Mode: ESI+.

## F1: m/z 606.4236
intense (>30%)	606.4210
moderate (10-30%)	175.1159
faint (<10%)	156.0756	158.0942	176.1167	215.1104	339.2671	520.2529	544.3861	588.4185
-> Likely formula C32H55N5O6 ([M+H]+, ion C32H56N5O6+). Elutes at 4.4 min.

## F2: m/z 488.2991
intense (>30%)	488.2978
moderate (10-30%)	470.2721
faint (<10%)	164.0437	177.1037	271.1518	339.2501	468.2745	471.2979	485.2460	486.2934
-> Ion formula C26H43NNaO6+; adduct and structure open. This scan alone may not settle the call. Elutes at 4.6 min.

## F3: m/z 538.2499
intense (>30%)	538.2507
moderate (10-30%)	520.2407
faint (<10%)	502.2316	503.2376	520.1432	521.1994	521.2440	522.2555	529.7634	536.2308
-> Precursor loses H2O to 520.2407, 2 H2O to 502.2316. Ranked ion formulas (unconfirmed): C23H40NO13+ 0.59. Top candidate: [M+H]+ of C23H39NO13. Assuming C23H40NO13+: peaks explained: 520.2407 C23H38NO12+, 502.2316 C23H36NO11+. Elutes at 4.6 min.

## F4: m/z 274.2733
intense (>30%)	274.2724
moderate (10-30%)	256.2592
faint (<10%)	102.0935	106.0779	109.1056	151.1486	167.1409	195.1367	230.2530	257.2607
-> Ion formula C16H36NO2+; adduct and structure open. This scan alone may not settle the call. Elutes at 4.8 min.

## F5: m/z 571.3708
intense (>30%)	571.3723 [C31H52N2NaO6+ precursor]
moderate (10-30%)	472.2975
faint (<10%)	397.2116 [C21H30N2NaO4+]	454.2878 [C26H41NNaO4+]	455.2968	473.2693	473.3108	490.2707	553.3135	553.3618 [C31H50N2NaO5+]
-> Likely formula C31H52N2O6 ([M+Na]+, ion C31H52N2NaO6+). Likely class: Steroids and steroid derivatives. Estimated probability 0.86. Elutes at 5.3 min.
Possible structures for C31H52N2O6 [M+Na]+ (probability): 13% CC(C)C(NC(=O)CNC(=O)CCC(C)C1CCC2C3CCC4CC(O)CCC4(C)C3CC(O)C12C)C(=O)O (in silico) | 5% CC(C)C(NC(=O)CNC(=O)CCC(C)C1CCC2C3C(O)CC4CC(O)CCC4(C)C3CCC12C)C(=O)O (in silico) | 3% CC(C)C(NC(=O)CNC(=O)CCC(C)C1CCC2C3CC(O)C4CC(O)CCC4(C)C3CCC12C)C(=O)O (in silico) | 79% none of these

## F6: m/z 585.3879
intense (>30%)	585.3870 [C32H54N2NaO6+ precursor]
moderate (10-30%)	472.3029
faint (<10%)	396.2911 [C26H38NO2+]	454.2921 [C26H41NNaO4+]	455.2937	473.3124	474.3086	565.3327	567.3661	568.3843
-> Likely formula C32H54N2O6 ([M+Na]+, ion C32H54N2NaO6+). Likely class: Steroids and steroid derivatives. This scan alone may not settle the call. Estimated probability 0.92. Elutes at 5.4 min.

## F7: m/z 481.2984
intense (>30%)	145.0978	147.1150	159.1163 [C12H15+]	201.1625 [C15H21+]	255.2103 [C19H27+]	365.3188	383.3286 [C27H43O+]
moderate (10-30%)	107.0843 [C8H11+]	119.0848 [C9H11+]	257.2217
-> Likely formula C27H48O7S ([M+H-2H2O]+, ion C27H45O5S+). Likely class: Steroids and steroid derivatives. Estimated probability 0.80. Elutes at 5.5 min.

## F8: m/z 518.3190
intense (>30%)	146.9809 [C2H5NaO4P+]	313.2722 [C19H37O3+]	314.2770
moderate (10-30%)	104.1063 [C5H14NO+]	184.0718	459.2482 [C21H41NaO7P+]	460.2534
faint (<10%)	164.9960	313.1577	459.1961
-> A weak lead: LPC 16:0, C24H50NO7P, [M+Na]+. Estimated probability 0.59. Elutes at 5.8 min.

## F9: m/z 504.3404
intense (>30%)	104.1053 [C5H14NO+]	445.2663 [C21H43NaO6P+]
moderate (10-30%)	146.9822 [C2H5NaO4P+]	446.2719
faint (<10%)	308.9743	339.2886	445.1834	446.1992	446.2334	447.2748
-> A weak lead: LPC O-16:0, C24H52NO6P, [M+Na]+. Estimated probability 0.59. Elutes at 6.0 min.

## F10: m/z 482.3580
intense (>30%)	104.1064 [C5H14NO+]	184.0731 [C5H15NO4P+]
moderate (10-30%)	124.9991 [C2H6O4P+]	482.3596 [C24H53NO6P+ precursor]
faint (<10%)	105.1085	181.0211	185.0774	240.0923	321.2559	480.3313
-> Probably LPC O-16:0, C24H52NO6P, as [M+H]+. Estimated probability 0.86. Elutes at 6.1 min.

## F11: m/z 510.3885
intense (>30%)	104.1065 [C5H14NO+]	184.0715 [C5H15NO4P+]	510.3852 [C26H57NO6P+ precursor]
moderate (10-30%)	124.9989 [C2H6O4P+]	185.0759
faint (<10%)	104.0714 [C4H10NO2+]	393.2169	451.2430	492.4096	507.3375
-> Probably LPC O-18:0, C26H56NO6P, as [M+H]+. Estimated probability 0.75. Elutes at 6.5 min.

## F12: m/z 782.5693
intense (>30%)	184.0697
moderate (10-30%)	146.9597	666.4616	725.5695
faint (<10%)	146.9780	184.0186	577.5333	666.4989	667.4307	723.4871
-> Ion formula probably C44H81NO8P+. Elutes at 7.1 min.

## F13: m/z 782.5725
intense (>30%)	184.0722
moderate (10-30%)	146.9786	542.4834
faint (<10%)	578.5161	599.5201	666.4944	723.5092	724.4855 [C38H72NNaO8P+]	726.5542	782.5696 [C42H82NNaO8P+ precursor]
-> Ion formula probably C42H82NNaO8P+. Likely class: Glycerophospholipids. This scan alone may not settle the call. Estimated probability 0.85. Elutes at 7.3 min.

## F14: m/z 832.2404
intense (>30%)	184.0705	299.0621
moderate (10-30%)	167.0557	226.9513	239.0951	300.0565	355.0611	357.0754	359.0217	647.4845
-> Reads as siloxane background ion. This scan alone may not settle the call. Estimated probability 0.93. Elutes at 8.4 min.

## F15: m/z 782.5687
intense (>30%)	184.0711
moderate (10-30%)	146.9808	599.5096	722.5357
faint (<10%)	148.0047	158.9643	164.9894	486.2650 [C24H41NO7P+]	598.5444	723.4901 [C41H72O8P+]
-> Ion formula probably C44H81NO8P+. Likely class: Glycerophospholipids. Estimated probability 0.89. Elutes at 8.5 min.

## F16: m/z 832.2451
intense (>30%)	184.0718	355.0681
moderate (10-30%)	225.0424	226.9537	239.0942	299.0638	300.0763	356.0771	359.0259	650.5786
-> Reads as siloxane background ion. This scan alone may not settle the call. Estimated probability 0.93. Elutes at 8.5 min.

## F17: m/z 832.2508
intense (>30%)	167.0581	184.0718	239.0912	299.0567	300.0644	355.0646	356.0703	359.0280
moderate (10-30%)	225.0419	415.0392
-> Reads as siloxane background ion. This scan alone may not settle the call. Estimated probability 0.93. Elutes at 8.6 min.

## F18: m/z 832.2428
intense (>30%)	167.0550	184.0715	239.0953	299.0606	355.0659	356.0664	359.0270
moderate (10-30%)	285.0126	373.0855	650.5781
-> Reads as siloxane background ion. This scan alone may not settle the call. Estimated probability 0.93. Elutes at 8.6 min.

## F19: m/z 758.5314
intense (>30%)	184.0711	454.2901 [C21H45NO7P+]	758.5327 [C39H78NNaO9P+ precursor]
moderate (10-30%)	226.9498	455.2884 [C23H45NaO5P+]
faint (<10%)	185.0712	216.9219	436.2726	454.1949	571.5203 [C35H72O3P+]
-> Ion formula probably C39H78NNaO9P+. This ion alone may not settle the call. Estimated probability 0.54. Elutes at 8.6 min.

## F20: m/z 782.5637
intense (>30%)	184.0715 [C5H15NO4P+]
moderate (10-30%)	146.9811	158.9637	200.9490	226.9497	599.5023 [C39H67O4+]	722.5096 [C41H73NO7P+]
faint (<10%)	476.2735 [C23H43NO7P+]	486.2661	598.5437
-> Probably PC 36:4, C44H80NO8P, as [M+H]+. Estimated probability 0.75. Elutes at 8.7 min.

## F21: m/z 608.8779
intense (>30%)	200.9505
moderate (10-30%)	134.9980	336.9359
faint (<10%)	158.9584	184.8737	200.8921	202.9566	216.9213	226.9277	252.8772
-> Reads as inorganic or metal-containing ion. Estimated probability 0.80. Elutes at 8.9 min.

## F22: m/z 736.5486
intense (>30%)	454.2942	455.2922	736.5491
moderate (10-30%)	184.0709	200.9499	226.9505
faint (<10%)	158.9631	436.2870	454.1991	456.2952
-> Likely formula C44H75NO6 ([M+Na]+, ion C44H75NNaO6+). This scan alone may not settle the call. Estimated probability 0.75. Elutes at 9.1 min.
Possible structures for C44H75NO6 [M+Na]+ (probability): 10% CCCCCCCCC=CCCCCCCCC(=O)OC1CCC2(C)C(CCC3C2CC(O)C2(C)C(C(C)CCC(=O)NCC(=O)O)CCC32)C1 (in silico) | 3% CCCCCCCCC=CCCCCCCCC(=O)OC1CC2CC(O)CCC2(C)C2CCC3(C)C(C(C)CCC(=O)NCC(=O)O)CCC3C12 (in silico) | 87% none of these

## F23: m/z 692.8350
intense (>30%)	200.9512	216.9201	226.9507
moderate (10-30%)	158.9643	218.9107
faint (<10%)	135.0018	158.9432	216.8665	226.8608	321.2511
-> Reads as inorganic or metal-containing ion. Estimated probability 0.80. Elutes at 9.1 min.

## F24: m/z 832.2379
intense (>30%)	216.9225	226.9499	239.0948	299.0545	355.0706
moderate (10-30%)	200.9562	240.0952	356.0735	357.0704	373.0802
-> Reads as siloxane background ion. This scan alone may not settle the call. Estimated probability 0.93. Elutes at 9.1 min.

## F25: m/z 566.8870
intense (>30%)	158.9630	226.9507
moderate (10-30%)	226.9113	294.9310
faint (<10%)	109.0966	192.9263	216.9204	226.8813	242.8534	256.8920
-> Probably not a sample metabolite as such: salt cluster ion, C8H8O16Na9+. Estimated probability 0.57. Elutes at 9.2 min.

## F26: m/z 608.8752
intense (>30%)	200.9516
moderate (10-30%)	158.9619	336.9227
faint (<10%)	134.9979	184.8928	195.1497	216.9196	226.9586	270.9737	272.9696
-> Reads as inorganic or metal-containing ion. Estimated probability 0.80. Elutes at 9.2 min.

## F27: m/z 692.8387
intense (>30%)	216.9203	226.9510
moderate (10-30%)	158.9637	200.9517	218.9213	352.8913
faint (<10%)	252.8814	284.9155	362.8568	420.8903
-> Reads as inorganic or metal-containing ion. Estimated probability 0.80. Elutes at 9.3 min.

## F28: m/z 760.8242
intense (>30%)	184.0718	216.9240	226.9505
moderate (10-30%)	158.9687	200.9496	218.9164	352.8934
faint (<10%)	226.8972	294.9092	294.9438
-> Probably not a sample metabolite as such: salt cluster ion, C10H10O20ClNa12+. Estimated probability 0.53. Elutes at 9.3 min.

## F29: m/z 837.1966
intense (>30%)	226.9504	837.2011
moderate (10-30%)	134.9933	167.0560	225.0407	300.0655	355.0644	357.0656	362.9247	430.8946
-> Ion formula probably C42H38NaO17+. This ion alone may not settle the call. Elutes at 9.3 min.

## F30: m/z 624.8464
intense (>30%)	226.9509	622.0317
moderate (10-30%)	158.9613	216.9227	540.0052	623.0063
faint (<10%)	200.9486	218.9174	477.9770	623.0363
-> Reads as inorganic or metal-containing ion. This scan alone may not settle the call. Estimated probability 0.78. Elutes at 9.4 min.

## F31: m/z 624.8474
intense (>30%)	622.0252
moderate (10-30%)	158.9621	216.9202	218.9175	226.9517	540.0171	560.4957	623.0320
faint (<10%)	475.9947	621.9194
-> Reads as inorganic or metal-containing ion. This scan alone may not settle the call. Estimated probability 0.78. Elutes at 9.4 min.

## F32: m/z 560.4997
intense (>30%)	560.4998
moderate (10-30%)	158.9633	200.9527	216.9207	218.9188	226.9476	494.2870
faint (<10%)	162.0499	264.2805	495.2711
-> Reads as inorganic or metal-containing ion. This scan alone may not settle the call. Estimated probability 0.78. Elutes at 9.4 min.

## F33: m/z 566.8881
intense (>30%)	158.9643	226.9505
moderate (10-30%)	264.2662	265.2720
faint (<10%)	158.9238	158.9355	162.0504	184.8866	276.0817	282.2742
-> Reads as inorganic or metal-containing ion. This scan alone may not settle the call. Estimated probability 0.78. Elutes at 9.4 min.

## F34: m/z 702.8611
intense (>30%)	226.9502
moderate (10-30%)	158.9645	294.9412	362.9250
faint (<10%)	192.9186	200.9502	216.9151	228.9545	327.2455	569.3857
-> Probably not a sample metabolite as such: salt cluster ion, C7H14O21P2Na9+. This scan alone may not settle the call. Estimated probability 0.80. Elutes at 9.5 min.

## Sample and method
Source given for the study: animalia
Acquired on: maXis
Preparation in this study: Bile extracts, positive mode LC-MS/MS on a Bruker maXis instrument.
Method: positive mode LC-MS/MS, maXis
Material: bile
Dataset: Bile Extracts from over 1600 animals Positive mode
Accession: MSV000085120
